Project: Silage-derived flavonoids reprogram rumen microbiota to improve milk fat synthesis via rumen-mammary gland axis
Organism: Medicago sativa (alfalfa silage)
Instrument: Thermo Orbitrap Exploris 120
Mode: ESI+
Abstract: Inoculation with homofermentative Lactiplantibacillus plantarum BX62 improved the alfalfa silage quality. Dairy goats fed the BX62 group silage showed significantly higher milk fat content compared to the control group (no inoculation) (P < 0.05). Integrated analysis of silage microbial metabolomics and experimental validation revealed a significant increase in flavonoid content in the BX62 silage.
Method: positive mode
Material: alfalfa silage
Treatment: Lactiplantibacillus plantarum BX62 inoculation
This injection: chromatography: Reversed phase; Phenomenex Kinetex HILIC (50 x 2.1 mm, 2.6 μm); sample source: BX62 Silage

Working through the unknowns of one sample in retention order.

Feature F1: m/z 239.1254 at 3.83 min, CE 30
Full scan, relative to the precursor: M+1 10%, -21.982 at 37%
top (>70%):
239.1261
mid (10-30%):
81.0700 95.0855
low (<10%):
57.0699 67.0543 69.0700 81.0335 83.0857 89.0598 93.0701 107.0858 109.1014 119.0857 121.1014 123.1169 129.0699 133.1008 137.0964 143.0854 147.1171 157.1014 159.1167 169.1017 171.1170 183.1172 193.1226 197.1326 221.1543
Likely formula C11H20O4 ([M+Na]+, ion C11H20NaO4+). (p = 0.72).
Fragment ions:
  m/z 57.0699 C4H9+
  m/z 67.0543 C5H7+
  m/z 69.0700 C5H9+
  m/z 81.0335 C5H5O+
  m/z 81.0700 C6H9+
  m/z 83.0857 C6H11+
  m/z 89.0598 C4H9O2+
  m/z 93.0701 C7H9+
  m/z 95.0855 C7H11+
  m/z 107.0858 C8H11+
  m/z 109.1014 C8H13+
  m/z 119.0857 C9H11+
  m/z 121.1014 C9H13+
  m/z 123.1169 C9H15+
  m/z 129.0699 C10H9+
  m/z 133.1008 C10H13+
  m/z 137.0964 C9H13O+
  m/z 143.0854 C11H11+ (loss of H9NaO4)
  m/z 147.1171 C11H15+ (loss of H5NaO4)
  m/z 239.1261 precursor

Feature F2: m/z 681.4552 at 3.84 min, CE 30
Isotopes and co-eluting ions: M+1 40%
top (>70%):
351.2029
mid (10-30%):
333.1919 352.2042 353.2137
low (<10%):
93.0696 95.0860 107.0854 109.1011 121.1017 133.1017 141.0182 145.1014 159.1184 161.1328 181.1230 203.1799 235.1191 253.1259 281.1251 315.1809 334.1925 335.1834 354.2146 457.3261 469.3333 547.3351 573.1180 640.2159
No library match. Formula candidates: C32H66N4O9P+, score 0.08. Fragments with one fitting formula: 141.0182 C6H5O4+.

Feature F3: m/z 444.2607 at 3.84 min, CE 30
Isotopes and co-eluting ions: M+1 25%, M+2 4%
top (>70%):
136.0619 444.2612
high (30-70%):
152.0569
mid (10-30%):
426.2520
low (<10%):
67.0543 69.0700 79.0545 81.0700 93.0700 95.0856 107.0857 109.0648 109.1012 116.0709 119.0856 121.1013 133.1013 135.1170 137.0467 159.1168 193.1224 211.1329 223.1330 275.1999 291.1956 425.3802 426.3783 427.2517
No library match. Formula candidates: C23H34N5O4+, score 0.74. Top candidate: [M+H]+ of C23H33N5O4. If C23H34N5O4+: fragment formulas: 291.1956 C18H27O3+, 152.0569 C5H6N5O+, 136.0619 C5H6N5+, 109.1012 C8H13+, 109.0648 C7H9O+, 95.0856 C7H11+, 81.0700 C6H9+.
